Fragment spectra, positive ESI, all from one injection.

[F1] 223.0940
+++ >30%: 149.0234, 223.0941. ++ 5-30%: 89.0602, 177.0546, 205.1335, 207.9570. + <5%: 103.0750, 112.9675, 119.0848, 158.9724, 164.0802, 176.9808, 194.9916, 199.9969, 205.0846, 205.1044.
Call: Ion formula C10H16NaO4+; adduct and structure open. Another ion of the same compound would help confirm this. It comes off at 3.1 min.

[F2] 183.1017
+++ >30%: 123.0808 [C8H11O+], 151.0756 [C9H11O2+]. ++ 5-30%: 79.0550 [C6H7+], 90.9483, 95.0861 [C7H11+], 105.0704 [C8H9+], 113.9641, 131.9745, 141.9588, 159.9693. + <5%: 81.0705, 93.0705, 95.0497, 98.9849, 107.0861, 108.9590, 109.0651, 119.0859, 123.1168, 124.9532, 125.9616, 130.9665, 133.0649, 148.9773, 154.9904, 165.0910, 183.1020 [precursor].
Call: C10H15O3+; most likely C10H14O3 as [M+H]+. No structure assigned. (p = 0.74). It comes off at 5.2 min.

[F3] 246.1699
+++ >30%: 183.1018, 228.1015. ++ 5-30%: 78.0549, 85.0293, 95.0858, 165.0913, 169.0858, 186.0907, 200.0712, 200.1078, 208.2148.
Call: Best ion formula, uncertain: C12H24NO4+. It comes off at 3.0 min.

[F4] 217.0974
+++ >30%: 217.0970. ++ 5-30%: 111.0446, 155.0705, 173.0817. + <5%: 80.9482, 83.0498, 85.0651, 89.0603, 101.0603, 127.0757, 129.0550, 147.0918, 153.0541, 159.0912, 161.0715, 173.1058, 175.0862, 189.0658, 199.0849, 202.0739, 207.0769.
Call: Mass differences fit C2H4 to 189.0658. Low-mass fragments fit 147.0918 C9H11N2+, 127.0757 C7H11O2+, 111.0446 C6H7O2+, 83.0498 C5H7O+. No confident formula. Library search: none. It comes off at 5.0 min.

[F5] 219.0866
+++ >30%: 159.0655 [C7H11O4+]. ++ 5-30%: 117.0550 [C5H9O3+]. + <5%: 99.0448.
Call: C9H15O6+; most likely C9H14O6 as [M+H]+. No structure assigned. (p = 0.84). It comes off at 5.0 min.
Candidates for C9H14O6 [M+H]+, with the chance of each: triacetin, CC(=O)OCC(COC(C)=O)OC(C)=O (0.21); something else (0.79)

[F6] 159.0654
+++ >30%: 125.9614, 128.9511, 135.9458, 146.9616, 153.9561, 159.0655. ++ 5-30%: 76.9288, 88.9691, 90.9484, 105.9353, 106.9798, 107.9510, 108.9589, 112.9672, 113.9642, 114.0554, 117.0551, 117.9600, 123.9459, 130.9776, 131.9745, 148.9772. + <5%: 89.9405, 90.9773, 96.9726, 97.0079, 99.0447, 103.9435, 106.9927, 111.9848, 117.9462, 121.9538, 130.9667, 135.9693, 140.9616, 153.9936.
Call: Likely inorganic or metal-containing ion. (p = 0.80). It comes off at 0.5 min.

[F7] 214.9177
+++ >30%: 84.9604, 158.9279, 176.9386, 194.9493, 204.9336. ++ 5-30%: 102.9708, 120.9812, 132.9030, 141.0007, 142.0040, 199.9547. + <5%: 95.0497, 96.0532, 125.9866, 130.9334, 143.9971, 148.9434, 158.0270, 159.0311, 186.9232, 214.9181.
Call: Likely inorganic or metal-containing ion. (p = 0.80). It comes off at 0.6 min.

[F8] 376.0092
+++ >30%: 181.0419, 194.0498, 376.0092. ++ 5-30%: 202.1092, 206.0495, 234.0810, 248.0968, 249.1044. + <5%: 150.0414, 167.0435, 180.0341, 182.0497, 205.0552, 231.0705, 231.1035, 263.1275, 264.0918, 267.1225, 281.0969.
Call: Ranked ion formulas (unconfirmed): C18H16BrClNO+ 0.27; C17H16BrNO2P+ 0.12. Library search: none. It comes off at 4.7 min.

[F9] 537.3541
+++ >30%: 156.1022 [C8H14NO2+], 537.3541 [precursor]. ++ 5-30%: 346.2378 [C21H32NO3+], 475.3537 [C28H47N2O4+], 519.3445 [C29H47N2O6+]. + <5%: 110.0969, 112.1126, 128.1070, 149.0970, 162.0921, 244.1535, 266.1773, 328.2268, 364.2468, 384.6540, 502.3149.
Call: Best ion formula, uncertain: C29H49N2O7+. (p = 0.85). It comes off at 5.0 min.

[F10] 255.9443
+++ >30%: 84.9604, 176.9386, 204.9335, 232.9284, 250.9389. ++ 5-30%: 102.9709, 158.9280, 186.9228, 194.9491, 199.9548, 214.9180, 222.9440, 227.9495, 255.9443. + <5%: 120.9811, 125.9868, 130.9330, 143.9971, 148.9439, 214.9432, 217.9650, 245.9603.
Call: Likely inorganic or metal-containing ion. (p = 0.80). It comes off at 0.6 min.

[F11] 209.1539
+++ >30%: 84.9603, 99.0446 [C5H7O2+], 109.1016 [C8H13+], 123.0807 [C8H11O+], 133.1013 [C10H13+], 151.1118 [C10H15O+], 209.1530 [precursor]. ++ 5-30%: 81.0706 [C6H9+], 85.0653 [C5H9O+], 85.9638, 93.0705 [C7H9+], 95.0863 [C7H11+], 99.0809 [C6H11O+], 102.9708, 105.0704 [C8H9+], 107.0859 [C8H11+], 109.0650 [C7H9O+], 111.0807 [C7H11O+], 119.0861 [C9H11+], 120.9813, 121.1013 [C9H13+], 125.9869, 127.0758 [C7H11O2+], 127.1122 [C8H15O+], 131.0859 [C10H11+], 135.0804 [C9H11O+], 143.9969, 145.0012, 149.0962 [C10H13O+], 149.1069, 149.1328 [C11H17+], 153.0913 [C9H13O2+], 167.1431 [C11H19O+], 173.1320 [C13H17+], 177.1026, 191.1428 [C13H19O+].
Call: C13H21O2+; most likely C13H20O2 as [M+H]+. No structure assigned. (p = 0.78). It comes off at 4.7 min.
Candidates for C13H20O2 [M+H]+, with the chance of each: CC(=O)C=CC12OC1(C)CCCC2(C)C (0.05); CC(=O)C=CC1C(C)=CC(O)CC1(C)C (0.05); something else (0.90)

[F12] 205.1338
+++ >30%: 187.1232 [C12H15N2+], 205.1337 [precursor]. ++ 5-30%: 149.0236, 162.1027, 188.0820. + <5%: 120.0813, 147.0798, 147.0916, 163.1109.
Call: C12H17N2O+; most likely C12H16N2O as [M+H]+. No structure assigned. (p = 0.71). It comes off at 4.2 min.
Candidates for C12H16N2O [M+H]+, with the chance of each: 2-(5,6-dimethyl-1H-benzimidazol-2-yl)propan-2-ol, Cc1cc2nc(C(C)(C)O)[nH]c2cc1C (0.24); something else (0.76)

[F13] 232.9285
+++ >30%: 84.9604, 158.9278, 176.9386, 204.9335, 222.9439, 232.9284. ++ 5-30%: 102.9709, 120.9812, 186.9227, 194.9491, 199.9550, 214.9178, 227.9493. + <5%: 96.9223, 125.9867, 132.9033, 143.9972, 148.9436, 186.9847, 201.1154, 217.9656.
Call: Likely inorganic or metal-containing ion. (p = 0.80). It comes off at 0.6 min.

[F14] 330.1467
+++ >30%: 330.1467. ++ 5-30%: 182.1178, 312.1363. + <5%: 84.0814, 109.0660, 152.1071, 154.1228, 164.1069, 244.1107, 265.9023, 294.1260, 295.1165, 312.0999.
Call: Mass differences fit H2O to 312.1363. Low-mass fragments fit 152.1071 C9H14NO+, 84.0814 C5H10N+. Ranked ion formulas (unconfirmed): C15H25NO5P+ 0.12. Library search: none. It comes off at 3.9 min.

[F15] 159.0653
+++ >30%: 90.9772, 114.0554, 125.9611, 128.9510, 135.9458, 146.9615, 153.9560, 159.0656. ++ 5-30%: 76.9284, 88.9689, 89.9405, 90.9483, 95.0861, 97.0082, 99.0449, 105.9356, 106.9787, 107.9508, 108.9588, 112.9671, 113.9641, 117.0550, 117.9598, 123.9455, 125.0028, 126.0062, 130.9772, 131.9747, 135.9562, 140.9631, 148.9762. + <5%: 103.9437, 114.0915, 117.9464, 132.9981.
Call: Likely inorganic or metal-containing ion. (p = 0.80). It comes off at 1.6 min.

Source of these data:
Source given for the study: environmental samples
Mass spectrometer: Q Exactive
Method: acidic mobile phase
Setting: surface seawater, pier
Material: seawater dissolved organic matter
Dataset: 2D-DOM I
MassIVE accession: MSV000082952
